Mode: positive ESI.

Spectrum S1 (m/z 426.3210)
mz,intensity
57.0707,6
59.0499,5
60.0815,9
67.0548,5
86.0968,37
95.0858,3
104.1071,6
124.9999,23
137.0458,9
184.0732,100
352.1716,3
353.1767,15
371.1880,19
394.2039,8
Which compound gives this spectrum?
Small ions: 104.1071 C5H14NO+, 86.0968 C5H12N+, 60.0815 C3H10N+, 59.0499 C3H7O+, 57.0707 C4H9+. Elutes at 7.1 min.

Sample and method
Organism or sample type: Papio
Acquired on: Q Exactive
Preparation in this study: Baboon blood extracts; polar-C18 column, 12.5 min run, positive mode PRM on Q Exactive Plus.
Method: polar-C18, positive PRM, Q Exactive Plus
Material: blood
Title: Massive UTEP BB Pos PRM 04192019
MassIVE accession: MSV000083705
